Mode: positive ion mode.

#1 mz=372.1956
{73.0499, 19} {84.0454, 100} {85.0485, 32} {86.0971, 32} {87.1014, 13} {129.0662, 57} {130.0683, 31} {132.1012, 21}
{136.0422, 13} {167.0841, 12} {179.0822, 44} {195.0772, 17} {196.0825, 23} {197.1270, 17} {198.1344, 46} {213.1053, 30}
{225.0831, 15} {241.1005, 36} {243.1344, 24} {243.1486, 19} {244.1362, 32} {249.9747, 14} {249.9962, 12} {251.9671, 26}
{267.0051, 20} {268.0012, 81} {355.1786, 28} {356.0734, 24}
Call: The ion is C16H27N4O6+. What was isolated is the M+1 isotope of that ion. Eluted at 6.1 min.

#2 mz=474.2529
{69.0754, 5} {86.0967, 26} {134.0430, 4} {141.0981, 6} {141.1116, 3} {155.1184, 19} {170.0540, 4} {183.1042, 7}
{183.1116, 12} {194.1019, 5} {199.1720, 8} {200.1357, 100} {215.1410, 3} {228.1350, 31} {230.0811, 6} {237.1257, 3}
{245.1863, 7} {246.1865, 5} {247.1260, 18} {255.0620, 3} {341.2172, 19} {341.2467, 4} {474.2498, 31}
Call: Likely formula C20H35N5O8 ([M+H]+, ion C20H36N5O8+). Eluted at 6.1 min.

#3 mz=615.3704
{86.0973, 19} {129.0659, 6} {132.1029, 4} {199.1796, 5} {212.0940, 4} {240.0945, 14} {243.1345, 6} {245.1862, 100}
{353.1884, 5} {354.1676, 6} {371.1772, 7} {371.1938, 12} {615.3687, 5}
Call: Likely formula C28H50N6O9 ([M+H]+, ion C28H51N6O9+). (p = 0.74). Eluted at 6.1 min.
Fragment ions: 615.3687 precursor | 371.1938 C16H27N4O6+ | 371.1772 C12H27N4O9+ | 354.1676 C16H24N3O6+ | 245.1862 C12H25N2O3+ | 240.0945 C5H14N5O6+ | 129.0659 C5H9N2O2+ | 86.0973 C5H12N+
Chance of each structure for C28H50N6O9 [M+H]+: CC(C)CC(N)C(=O)NC(CCC(=O)O)C(=O)NC(CCC(N)=O)C(=O)NC(CC(C)C)C(=O)NC(CC(C)C)C(=O)O, p=39% | none of these, p=61%

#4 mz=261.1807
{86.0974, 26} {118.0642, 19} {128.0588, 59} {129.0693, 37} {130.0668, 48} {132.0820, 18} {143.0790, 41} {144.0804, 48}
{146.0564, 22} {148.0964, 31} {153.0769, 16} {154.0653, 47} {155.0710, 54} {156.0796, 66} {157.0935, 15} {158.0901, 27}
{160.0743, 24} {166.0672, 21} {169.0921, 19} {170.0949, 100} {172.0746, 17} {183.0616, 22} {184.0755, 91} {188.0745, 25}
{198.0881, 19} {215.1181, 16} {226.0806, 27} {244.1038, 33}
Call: Small ions: 148.0964 C6H14NO3+, 86.0974 C5H12N+. No formula scored well. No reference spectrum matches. Eluted at 6.1 min.

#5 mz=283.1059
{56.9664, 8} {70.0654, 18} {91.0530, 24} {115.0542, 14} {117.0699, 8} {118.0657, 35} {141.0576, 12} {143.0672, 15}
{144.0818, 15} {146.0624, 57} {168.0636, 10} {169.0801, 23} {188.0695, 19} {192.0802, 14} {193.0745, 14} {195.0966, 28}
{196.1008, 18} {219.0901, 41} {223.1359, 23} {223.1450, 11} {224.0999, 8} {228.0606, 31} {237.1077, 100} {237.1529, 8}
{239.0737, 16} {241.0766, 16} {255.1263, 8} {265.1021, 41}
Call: Losses from the precursor: CH2O2 + H2O to 219.0901. Small ions: 144.0818 C10H10N+, 118.0657 C8H8N+, 117.0699 C9H9+, 115.0542 C9H7+, 70.0654 C4H8N+. Possible markers: 70.0654 (proline immonium). No formula scored well. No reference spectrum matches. Eluted at 6.1 min.

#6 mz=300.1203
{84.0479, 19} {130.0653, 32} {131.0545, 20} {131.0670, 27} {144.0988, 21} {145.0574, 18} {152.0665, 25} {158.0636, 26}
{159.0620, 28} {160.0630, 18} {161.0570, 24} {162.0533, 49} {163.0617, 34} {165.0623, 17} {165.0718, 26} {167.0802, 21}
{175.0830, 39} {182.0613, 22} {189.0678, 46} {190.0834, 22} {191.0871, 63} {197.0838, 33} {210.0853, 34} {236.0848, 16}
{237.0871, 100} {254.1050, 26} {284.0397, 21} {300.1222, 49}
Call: Ion formula probably C17H18NO4+. This scan alone may not settle the call. Some main peaks are unassigned, so the spectrum may be mixed. Eluted at 6.1 min.

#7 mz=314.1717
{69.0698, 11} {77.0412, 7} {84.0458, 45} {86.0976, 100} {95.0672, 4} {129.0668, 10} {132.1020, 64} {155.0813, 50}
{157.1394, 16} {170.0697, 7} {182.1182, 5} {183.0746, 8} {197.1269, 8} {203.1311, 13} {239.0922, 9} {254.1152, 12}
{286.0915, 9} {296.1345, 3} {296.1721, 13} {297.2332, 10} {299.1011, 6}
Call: Small ions: 86.0976 C5H12N+, 69.0698 C5H9+. Possible markers: 86.0976 (leucine or isoleucine immonium). No formula scored well. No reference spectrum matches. Eluted at 6.1 min.

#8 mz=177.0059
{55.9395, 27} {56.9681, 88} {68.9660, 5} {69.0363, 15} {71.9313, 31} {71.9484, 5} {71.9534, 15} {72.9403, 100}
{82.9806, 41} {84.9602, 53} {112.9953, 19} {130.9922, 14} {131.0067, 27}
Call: Reads as inorganic or metal-containing ion. (p = 0.80). Eluted at 6.1 min.

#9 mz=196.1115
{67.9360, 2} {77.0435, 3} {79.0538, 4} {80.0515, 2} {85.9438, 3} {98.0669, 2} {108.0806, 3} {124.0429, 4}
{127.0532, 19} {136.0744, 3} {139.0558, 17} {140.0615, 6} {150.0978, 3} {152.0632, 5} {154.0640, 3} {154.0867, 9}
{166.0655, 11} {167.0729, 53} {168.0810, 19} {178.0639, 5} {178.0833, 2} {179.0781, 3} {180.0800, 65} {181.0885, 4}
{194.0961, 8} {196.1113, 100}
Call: Ion formula probably C14H14N+. The call may need more than this one scan. (p = 0.83). Eluted at 6.1 min.
Fragment ions: 196.1113 precursor | 180.0800 C13H10N+ loss of CH4 | 168.0810 C12H10N+ loss of C2H4 | 167.0729 C12H9N+• | 166.0655 C12H8N+ loss of C2H6 | 108.0806 C7H10N+ loss of C7H4 | 79.0538 C6H7+

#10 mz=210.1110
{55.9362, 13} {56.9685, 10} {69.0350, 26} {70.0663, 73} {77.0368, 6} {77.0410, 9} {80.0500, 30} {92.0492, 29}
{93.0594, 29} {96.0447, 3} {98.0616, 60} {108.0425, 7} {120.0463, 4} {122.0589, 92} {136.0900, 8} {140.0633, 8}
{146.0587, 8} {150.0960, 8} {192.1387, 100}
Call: Small ions: 92.0492 C6H6N+, 80.0500 C5H6N+, 70.0663 C4H8N+. Possible markers: 70.0663 (proline immonium). No formula scored well. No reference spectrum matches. Eluted at 6.1 min.

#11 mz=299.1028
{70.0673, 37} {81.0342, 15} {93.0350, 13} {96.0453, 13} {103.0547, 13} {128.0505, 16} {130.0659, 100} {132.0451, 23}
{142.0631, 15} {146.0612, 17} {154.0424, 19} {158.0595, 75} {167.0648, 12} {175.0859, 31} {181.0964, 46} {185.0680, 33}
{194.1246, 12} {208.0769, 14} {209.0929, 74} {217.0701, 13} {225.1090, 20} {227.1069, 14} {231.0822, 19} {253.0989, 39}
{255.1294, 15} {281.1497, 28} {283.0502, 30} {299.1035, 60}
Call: Likely formula C16H14N2O4 ([M+H]+, ion C16H15N2O4+). (p = 0.79). Eluted at 6.2 min.
Fragment ions: 299.1035 precursor | 253.0989 C15H13N2O2+ loss of CH2O2 | 227.1069 C15H15O2+ loss of CN2O2 | 208.0769 C14H10NO+ loss of C2H5NO3 | 185.0680 C8H11NO4+• | 175.0859 C10H11N2O+ | 158.0595 C10H8NO+ | 154.0424 C11H6O+• | 146.0612 C9H8NO+ | 132.0451 C8H6NO+ | 130.0659 C9H8N+ | 128.0505 C9H6N+ | 103.0547 C8H7+ | 96.0453 C5H6NO+ | 81.0342 C5H5O+

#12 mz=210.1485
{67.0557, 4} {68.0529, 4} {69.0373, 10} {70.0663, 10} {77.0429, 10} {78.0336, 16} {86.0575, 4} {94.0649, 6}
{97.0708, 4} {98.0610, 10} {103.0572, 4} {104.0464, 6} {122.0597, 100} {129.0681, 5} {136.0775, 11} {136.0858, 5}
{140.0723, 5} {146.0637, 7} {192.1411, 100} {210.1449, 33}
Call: Small ions: 98.0610 C5H8NO+, 94.0649 C6H8N+, 78.0336 C5H4N+, 70.0663 C4H8N+. No formula scored well. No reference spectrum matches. Eluted at 6.2 min.

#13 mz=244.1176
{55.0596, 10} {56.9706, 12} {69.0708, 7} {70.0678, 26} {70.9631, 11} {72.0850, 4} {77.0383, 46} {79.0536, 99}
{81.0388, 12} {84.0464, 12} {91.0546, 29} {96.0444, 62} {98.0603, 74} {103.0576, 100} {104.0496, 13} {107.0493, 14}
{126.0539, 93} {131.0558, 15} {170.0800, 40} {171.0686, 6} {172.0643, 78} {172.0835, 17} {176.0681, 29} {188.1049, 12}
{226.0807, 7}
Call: Ion formula probably C11H18NO5+. This ion alone may not settle the call. Eluted at 6.2 min.

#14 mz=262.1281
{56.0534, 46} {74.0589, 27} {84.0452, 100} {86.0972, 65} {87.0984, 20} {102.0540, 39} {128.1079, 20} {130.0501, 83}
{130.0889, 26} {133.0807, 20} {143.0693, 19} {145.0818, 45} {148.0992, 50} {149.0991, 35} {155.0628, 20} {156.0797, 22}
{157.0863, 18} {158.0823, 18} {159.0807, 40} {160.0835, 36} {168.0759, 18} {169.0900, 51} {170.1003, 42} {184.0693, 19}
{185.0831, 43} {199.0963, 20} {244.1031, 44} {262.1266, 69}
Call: Losses from the precursor: C6H8O6 to 86.0972. Small ions: 158.0823 C7H12NO3+, 130.0501 C5H8NO3+, 128.1079 C7H14NO+, 102.0540 C4H8NO2+, 86.0972 C5H12N+, 84.0452 C4H6NO+. Possible markers: 86.0972 (leucine or isoleucine immonium), 84.0452 (glutamate or glutamine fragment). No formula scored well. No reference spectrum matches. Eluted at 6.2 min.

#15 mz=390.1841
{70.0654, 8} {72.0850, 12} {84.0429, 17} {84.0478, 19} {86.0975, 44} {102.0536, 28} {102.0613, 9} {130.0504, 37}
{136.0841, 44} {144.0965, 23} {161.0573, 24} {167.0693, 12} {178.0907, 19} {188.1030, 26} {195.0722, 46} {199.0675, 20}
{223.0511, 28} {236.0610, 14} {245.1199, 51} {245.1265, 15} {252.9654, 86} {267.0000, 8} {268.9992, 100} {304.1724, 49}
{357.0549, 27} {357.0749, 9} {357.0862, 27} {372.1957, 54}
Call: Small ions: 130.0504 C5H8NO3+, 86.0975 C5H12N+, 70.0654 C4H8N+. Possible markers: 86.0975 (leucine or isoleucine immonium). No formula scored well. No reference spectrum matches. Eluted at 6.2 min.

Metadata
Source given for the study: vinegar
Acquired on: Agilent 5977B,  TripleTOF5600
Run details: material: commercial vinegar
Project: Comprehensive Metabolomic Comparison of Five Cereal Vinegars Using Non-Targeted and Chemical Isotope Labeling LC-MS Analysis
Tags: GC-MS, LC-MS
Repository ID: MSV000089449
